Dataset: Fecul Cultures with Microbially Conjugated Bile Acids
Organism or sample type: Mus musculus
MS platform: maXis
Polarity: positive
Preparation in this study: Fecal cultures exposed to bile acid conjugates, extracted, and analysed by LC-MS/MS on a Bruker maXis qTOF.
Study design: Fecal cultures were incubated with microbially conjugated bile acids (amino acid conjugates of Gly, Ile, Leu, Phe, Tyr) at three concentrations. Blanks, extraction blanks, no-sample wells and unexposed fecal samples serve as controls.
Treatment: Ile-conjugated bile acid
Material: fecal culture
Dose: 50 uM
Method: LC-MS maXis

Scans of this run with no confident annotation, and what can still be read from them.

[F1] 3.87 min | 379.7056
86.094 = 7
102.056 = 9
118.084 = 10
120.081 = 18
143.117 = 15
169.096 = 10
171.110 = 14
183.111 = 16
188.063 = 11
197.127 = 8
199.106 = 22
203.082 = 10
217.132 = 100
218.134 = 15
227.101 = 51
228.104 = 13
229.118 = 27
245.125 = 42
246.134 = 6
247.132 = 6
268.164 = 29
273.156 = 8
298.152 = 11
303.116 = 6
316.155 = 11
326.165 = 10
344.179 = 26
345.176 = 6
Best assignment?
Low-mass fragments fit 118.084 C5H12NO2+, 86.094 C5H12N+.

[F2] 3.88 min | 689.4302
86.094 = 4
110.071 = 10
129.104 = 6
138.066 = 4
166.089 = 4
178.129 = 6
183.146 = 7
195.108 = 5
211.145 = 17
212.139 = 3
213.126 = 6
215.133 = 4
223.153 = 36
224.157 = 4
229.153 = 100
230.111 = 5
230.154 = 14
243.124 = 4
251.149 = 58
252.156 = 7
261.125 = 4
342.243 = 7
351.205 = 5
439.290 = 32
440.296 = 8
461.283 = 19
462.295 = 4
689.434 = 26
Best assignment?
C34H57N8O7+; most likely C34H56N8O7 as [M+H]+. No structure assigned. Confidence 0.94.
Chance of each structure for C34H56N8O7 [M+H]+: CC(C)CC(NC(=O)C1CCCN1C(=O)C(CC(C)C)NC(=O)C1CCCN1C(=O)C(CC(C)C)NC(=O)C(N)Cc1cnc[nH]1)C(=O)O (0.28) | other (0.72)
Assigned peaks: 110.071 C5H8N3+ | 178.129 C5H16N5O2+ | 211.145 C16H19+ | 213.126 C15H17O+ | 689.434 C34H57N8O7+ (precursor)

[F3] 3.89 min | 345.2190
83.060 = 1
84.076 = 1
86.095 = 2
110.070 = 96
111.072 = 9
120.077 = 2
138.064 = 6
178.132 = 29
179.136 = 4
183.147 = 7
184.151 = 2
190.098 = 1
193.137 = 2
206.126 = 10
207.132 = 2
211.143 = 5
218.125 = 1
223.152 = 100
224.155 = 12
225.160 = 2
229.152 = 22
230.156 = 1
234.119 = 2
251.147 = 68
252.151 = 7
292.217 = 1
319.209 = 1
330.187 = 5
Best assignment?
Likely magnesium adduct ion: MgC13H34N2O5Na+. Confidence 0.51.

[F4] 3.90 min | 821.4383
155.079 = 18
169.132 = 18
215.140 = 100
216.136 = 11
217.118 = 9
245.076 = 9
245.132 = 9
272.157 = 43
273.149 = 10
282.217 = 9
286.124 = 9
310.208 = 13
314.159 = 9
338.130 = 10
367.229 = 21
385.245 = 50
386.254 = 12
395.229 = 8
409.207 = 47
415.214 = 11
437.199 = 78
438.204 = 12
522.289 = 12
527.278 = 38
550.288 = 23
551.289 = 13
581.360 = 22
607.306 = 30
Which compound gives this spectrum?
C38H61N8O12+; most likely C38H60N8O12 as [M+H]+. No structure assigned. Confidence 0.87.
Chance of each structure for C38H60N8O12 [M+H]+: CC(C)CC(NC(=O)C(NC(=O)C1CCCN1C(=O)C(CCC(=O)O)NC(=O)C1CCC(=O)N1)C(C)C)C(=O)NCC(=O)N1CCCC1C(=O)NC(C(=O)O)C(C)C (in silico) (0.20) | other (0.80)
Assigned peaks: 169.132 C9H17N2O+ | 215.140 C15H19O+ | 216.136 C14H18NO+

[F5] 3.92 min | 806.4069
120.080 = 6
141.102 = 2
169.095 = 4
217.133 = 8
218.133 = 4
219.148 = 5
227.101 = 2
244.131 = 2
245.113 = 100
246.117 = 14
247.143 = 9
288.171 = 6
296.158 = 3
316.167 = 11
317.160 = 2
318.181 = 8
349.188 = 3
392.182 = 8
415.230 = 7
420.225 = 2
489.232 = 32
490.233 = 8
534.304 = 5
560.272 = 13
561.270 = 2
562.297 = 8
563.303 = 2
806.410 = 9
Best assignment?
Tentatively CC(NC(=O)C(NC(=O)C(N)Cc1ccccc1)C(C)C)C(=O)N1CCCC1C(=O)NC(Cc1ccccc1)C(=O)N1CCCC1C(=O)NC(CCC(=O)O)C(=O)O or a related isomer (C41H55N7O10, [M+H]+). Confidence 0.59.
Chance of each structure for C41H55N7O10 [M+H]+: CC(NC(=O)C(NC(=O)C(N)Cc1ccccc1)C(C)C)C(=O)N1CCCC1C(=O)NC(Cc1ccccc1)C(=O)N1CCCC1C(=O)NC(CCC(=O)O)C(=O)O (0.59) | other (0.41)
Assigned peaks: 120.080 C8H10N+ | 169.095 C8H13N2O2+ | 217.133 C13H17N2O+ | 219.148 C13H19N2O+ | 247.143 C14H19N2O2+ | 806.410 C41H56N7O10+ (precursor)

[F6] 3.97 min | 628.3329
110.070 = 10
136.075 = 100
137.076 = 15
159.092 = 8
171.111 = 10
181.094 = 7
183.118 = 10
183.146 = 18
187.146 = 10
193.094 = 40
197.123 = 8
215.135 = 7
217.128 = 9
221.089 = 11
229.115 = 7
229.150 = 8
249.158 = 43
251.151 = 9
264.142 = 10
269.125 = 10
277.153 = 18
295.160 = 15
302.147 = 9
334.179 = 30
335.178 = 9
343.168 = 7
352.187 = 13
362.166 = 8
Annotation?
Best ion formula, uncertain: C32H46N5O8+. Confidence 0.59.
Chance of each structure for C32H45N5O8 [M+H]+: CC(C)CC(NC(=O)C(Cc1ccc(O)cc1)NC(=O)CNC(=O)C(CC(C)C)NC(=O)C(N)Cc1ccc(O)cc1)C(=O)O (0.20) | CCC(C)C(N)C(=O)NC(Cc1ccc(O)cc1)C(=O)NCC(=O)NC(Cc1ccc(O)cc1)C(=O)NC(C(=O)O)C(C)CC (in silico) (0.03) | other (0.77)
Assigned peaks: 110.070 C5H8N3+ | 136.075 C8H10NO+ | 171.111 C8H15N2O2+ | 187.146 C14H19+ | 197.123 C5H17N4O4+ | 217.128 C8H17N4O3+ | 229.115 C10H17N2O4+ | 249.158 C14H21N2O2+ | 334.179 C22H24NO2+ | 343.168 C24H23O2+

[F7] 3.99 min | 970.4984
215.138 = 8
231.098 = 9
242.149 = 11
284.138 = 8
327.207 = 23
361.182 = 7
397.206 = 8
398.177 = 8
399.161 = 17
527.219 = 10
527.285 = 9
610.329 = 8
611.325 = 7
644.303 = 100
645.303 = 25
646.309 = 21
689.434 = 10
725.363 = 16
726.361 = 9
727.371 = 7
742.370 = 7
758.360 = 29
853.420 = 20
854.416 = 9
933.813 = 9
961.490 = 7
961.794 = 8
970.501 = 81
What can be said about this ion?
Best ion formula, uncertain: C45H68N11O13+. This spectrum alone may not be enough to confirm it. Confidence 0.65.
Assigned peaks: 215.138 C10H19N2O3+ | 242.149 C11H20N3O3+ | 970.501 C45H68N11O13+ (precursor)

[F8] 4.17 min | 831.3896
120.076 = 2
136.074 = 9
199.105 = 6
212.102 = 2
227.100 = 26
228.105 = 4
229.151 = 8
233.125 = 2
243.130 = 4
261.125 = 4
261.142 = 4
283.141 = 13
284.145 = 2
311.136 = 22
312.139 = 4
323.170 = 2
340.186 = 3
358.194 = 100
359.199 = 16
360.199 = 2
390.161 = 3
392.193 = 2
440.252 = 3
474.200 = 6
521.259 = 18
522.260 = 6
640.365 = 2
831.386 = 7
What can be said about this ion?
Tentatively CC(C)CC(NC(=O)C(CCC(=O)O)NC(=O)C1CCCN1C(=O)C(Cc1ccc(O)cc1)NC(=O)C(Cc1ccccc1)NC(=O)C(N)Cc1ccc(O)cc1)C(=O)O or a related isomer (C43H54N6O11, [M+H]+). Class: Polypeptides. Confidence 0.52.
Chance of each structure for C43H54N6O11 [M+H]+: CC(C)CC(NC(=O)C(CCC(=O)O)NC(=O)C1CCCN1C(=O)C(Cc1ccc(O)cc1)NC(=O)C(Cc1ccccc1)NC(=O)C(N)Cc1ccc(O)cc1)C(=O)O (0.38) | other (0.62)
Assigned peaks: 136.074 C8H10NO+ | 199.105 C9H15N2O3+ | 831.386 C43H55N6O11+ (precursor)

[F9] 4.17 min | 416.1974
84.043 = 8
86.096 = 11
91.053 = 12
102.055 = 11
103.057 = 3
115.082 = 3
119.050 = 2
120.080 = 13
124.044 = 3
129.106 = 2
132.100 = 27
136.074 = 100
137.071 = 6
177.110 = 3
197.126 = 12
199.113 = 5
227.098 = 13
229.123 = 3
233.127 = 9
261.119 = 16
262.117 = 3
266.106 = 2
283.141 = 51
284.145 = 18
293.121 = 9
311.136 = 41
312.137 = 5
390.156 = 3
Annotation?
Low-mass fragments fit 120.080 C8H10N+, 102.055 C4H8NO2+, 86.096 C5H12N+. Formula candidates: C22H30N3O3S+ (score 0.26, explains 100%).

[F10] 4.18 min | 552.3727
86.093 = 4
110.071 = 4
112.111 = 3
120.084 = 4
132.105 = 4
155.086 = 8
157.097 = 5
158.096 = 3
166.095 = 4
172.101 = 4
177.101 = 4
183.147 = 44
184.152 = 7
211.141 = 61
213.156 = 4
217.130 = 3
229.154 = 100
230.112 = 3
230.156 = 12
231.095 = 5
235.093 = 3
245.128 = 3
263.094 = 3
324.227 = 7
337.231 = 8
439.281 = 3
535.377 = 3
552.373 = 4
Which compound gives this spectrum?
C28H50N5O6+; most likely C28H49N5O6 as [M+H]+. No structure assigned. Confidence 0.77.
Chance of each structure for C28H49N5O6 [M+H]+: CC(C)CC(N)C(=O)N1CCCC1C(=O)NC(CC(C)C)C(=O)N1CCCC1C(=O)NC(CC(C)C)C(=O)O (0.15) | CCC(C)C(N)C(=O)N1CCCC1C(=O)NC(C(=O)N1CCCC1C(=O)NC(C(=O)O)C(C)CC)C(C)CC (in silico) (0.03) | other (0.82)
Assigned peaks: 155.086 C12H11+ | 157.097 C7H13N2O2+ | 183.147 C10H19N2O+ | 229.154 C11H21N2O3+ | 231.095 C9H15N2O5+ | 324.227 C17H30N3O3+ | 552.373 C28H50N5O6+ (precursor)

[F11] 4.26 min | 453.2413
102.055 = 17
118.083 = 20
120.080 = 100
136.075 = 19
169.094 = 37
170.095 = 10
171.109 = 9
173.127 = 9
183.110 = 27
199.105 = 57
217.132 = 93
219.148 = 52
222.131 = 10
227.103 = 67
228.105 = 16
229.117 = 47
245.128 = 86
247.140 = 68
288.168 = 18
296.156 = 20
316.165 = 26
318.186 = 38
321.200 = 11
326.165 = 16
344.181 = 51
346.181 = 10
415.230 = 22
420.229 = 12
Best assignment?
Precursor loses C5H8O4 to 321.200. Low-mass fragments fit 102.055 C4H8NO2+.

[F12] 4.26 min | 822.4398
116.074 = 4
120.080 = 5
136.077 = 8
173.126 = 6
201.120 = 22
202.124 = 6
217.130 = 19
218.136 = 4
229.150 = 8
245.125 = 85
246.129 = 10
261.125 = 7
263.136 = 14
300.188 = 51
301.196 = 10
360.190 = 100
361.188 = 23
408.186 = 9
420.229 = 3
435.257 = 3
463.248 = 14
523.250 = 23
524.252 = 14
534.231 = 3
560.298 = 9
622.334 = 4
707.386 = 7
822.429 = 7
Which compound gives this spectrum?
C42H60N7O10+; most likely C42H59N7O10 as [M+H]+. No structure assigned. Confidence 0.88.
Chance of each structure for C42H59N7O10 [M+H]+: CC(C)CC(NC(=O)C(N)CO)C(=O)NC(C(=O)NC(Cc1ccc(O)cc1)C(=O)N1CCCC1C(=O)NC(Cc1ccccc1)C(=O)N1CCCC1C(=O)O)C(C)C (in silico) (0.11) | CCC(C)C(NC(=O)C(N)CO)C(=O)NC(C(=O)NC(Cc1ccc(O)cc1)C(=O)N1CCCC1C(=O)NC(Cc1ccccc1)C(=O)N1CCCC1C(=O)O)C(C)C (in silico) (0.04) | other (0.85)
Assigned peaks: 120.080 C8H10N+ | 173.126 C8H17N2O2+ | 245.125 C14H17N2O2+ | 261.125 C19H17O+ | 263.136 C14H19N2O3+ | 822.429 C42H60N7O10+ (precursor)

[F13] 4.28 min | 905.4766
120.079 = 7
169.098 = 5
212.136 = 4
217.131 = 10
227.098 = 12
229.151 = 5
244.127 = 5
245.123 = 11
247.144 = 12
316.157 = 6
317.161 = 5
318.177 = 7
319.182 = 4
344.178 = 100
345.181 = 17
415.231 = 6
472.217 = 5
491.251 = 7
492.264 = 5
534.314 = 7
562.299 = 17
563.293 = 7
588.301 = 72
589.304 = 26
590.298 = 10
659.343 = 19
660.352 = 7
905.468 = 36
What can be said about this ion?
Tentatively CC(NC(=O)C(NC(=O)C(N)Cc1ccccc1)C(C)C)C(=O)N1CCCC1C(=O)NC(Cc1ccccc1)C(=O)N1CCCC1C(=O)NC(CCC(=O)O)C(=O)NC(C(=O)O)C(C)C or a related isomer (C46H64N8O11, [M+H]+). Class: Carboxylic acids and derivatives. Confidence 0.63.
Chance of each structure for C46H64N8O11 [M+H]+: CC(NC(=O)C(NC(=O)C(N)Cc1ccccc1)C(C)C)C(=O)N1CCCC1C(=O)NC(Cc1ccccc1)C(=O)N1CCCC1C(=O)NC(CCC(=O)O)C(=O)NC(C(=O)O)C(C)C (0.63) | other (0.37)
Assigned peaks: 120.079 C8H10N+ | 169.098 C13H13+ | 217.131 C13H17N2O+ | 905.468 C46H65N8O11+ (precursor)

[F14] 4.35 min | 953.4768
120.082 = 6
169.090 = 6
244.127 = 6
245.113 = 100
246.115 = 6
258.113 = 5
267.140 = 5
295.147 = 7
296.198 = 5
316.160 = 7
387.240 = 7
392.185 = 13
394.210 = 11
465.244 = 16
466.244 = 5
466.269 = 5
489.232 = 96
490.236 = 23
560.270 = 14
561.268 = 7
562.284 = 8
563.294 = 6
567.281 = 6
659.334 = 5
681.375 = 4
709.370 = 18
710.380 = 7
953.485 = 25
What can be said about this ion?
Best ion formula, uncertain: C50H65N8O11+. Confidence 0.66.
Chance of each structure for C50H64N8O11 [M+H]+: CC(NC(=O)C(NC(=O)C(Cc1ccccc1)NC(=O)C(N)Cc1ccccc1)C(C)C)C(=O)N1CCCC1C(=O)NC(Cc1ccccc1)C(=O)N1CCCC1C(=O)NC(CCC(=O)O)C(=O)O (in silico) (0.12) | other (0.88)

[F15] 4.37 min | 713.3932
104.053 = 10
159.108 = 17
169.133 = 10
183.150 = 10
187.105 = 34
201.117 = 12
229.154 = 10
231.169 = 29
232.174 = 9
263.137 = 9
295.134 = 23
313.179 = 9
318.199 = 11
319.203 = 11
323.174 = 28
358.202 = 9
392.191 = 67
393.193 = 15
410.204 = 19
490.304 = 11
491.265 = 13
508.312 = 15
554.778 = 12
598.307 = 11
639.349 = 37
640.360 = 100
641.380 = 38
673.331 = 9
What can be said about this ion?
Not annotated.

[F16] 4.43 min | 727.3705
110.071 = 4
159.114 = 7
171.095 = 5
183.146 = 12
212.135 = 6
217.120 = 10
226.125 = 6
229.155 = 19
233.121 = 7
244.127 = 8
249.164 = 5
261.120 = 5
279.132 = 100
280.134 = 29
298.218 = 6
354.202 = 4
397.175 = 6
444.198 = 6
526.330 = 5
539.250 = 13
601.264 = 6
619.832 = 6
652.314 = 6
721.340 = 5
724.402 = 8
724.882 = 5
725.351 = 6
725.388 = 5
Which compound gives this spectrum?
No confident match or formula.

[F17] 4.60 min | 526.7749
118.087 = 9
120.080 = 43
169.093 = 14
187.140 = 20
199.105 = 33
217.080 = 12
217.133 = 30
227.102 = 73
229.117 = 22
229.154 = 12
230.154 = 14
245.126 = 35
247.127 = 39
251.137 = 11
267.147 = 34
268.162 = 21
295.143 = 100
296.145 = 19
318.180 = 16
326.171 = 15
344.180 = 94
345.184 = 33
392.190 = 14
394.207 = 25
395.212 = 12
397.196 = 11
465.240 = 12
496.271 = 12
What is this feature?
Low-mass fragments fit 118.087 C5H12NO2+.

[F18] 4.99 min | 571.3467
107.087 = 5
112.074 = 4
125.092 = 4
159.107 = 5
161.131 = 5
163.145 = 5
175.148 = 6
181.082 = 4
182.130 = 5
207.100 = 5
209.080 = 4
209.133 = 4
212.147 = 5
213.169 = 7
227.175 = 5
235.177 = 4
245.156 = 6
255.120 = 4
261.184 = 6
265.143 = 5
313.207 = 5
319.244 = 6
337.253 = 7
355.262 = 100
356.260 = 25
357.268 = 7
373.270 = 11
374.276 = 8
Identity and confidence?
Best ion formula, uncertain: C30H51O10+. This scan alone may not settle the call. Much of the strong signal is not assigned to this ion.

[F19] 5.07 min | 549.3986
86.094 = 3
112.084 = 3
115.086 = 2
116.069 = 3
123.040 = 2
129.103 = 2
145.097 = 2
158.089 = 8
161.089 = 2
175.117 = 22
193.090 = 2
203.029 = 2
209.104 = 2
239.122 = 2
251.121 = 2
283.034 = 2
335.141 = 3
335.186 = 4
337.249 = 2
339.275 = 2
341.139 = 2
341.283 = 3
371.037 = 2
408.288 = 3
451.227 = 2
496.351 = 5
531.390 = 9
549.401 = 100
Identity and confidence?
Likely Arg-UDCA, CC(CCC(=O)NC(CCCNC(=N)N)C(=O)O)C1CCC2C3C(O)CC4CC(O)CCC4(C)C3CCC12C or a close isomer (C30H52N4O5, [M+H]+). Confidence 0.76.
Chance of each structure for C30H52N4O5 [M+H]+: Arg-UDCA, CC(CCC(=O)NC(CCCNC(=N)N)C(=O)O)C1CCC2C3C(O)CC4CC(O)CCC4(C)C3CCC12C (0.21) | Arg-DCA, CC(CCC(=O)NC(CCCNC(=N)N)C(=O)O)C1CCC2C3CCC4CC(O)CCC4(C)C3CC(O)C12C (0.09) | other (0.70)
Assigned peaks: 86.094 C5H12N+ | 112.084 C5H10N3+ | 115.086 C5H11N2O+ | 116.069 C5H10NO2+ | 123.040 C2H7N2O4+ | 129.103 C6H13N2O+ | 145.097 C6H13N2O2+ | 161.089 C6H13N2O3+ | 175.117 C6H15N4O2+ | 193.090 C5H13N4O4+ | 335.186 C19H27O5+ | 337.249 C19H33N2O3+ | 341.283 C24H37O+ | 408.288 C27H38NO2+ | 496.351 C30H46N3O3+ loss of 2 H2O + NH3 | 531.390 C30H51N4O4+ loss of H2O | 549.401 C30H53N4O5+ (precursor)
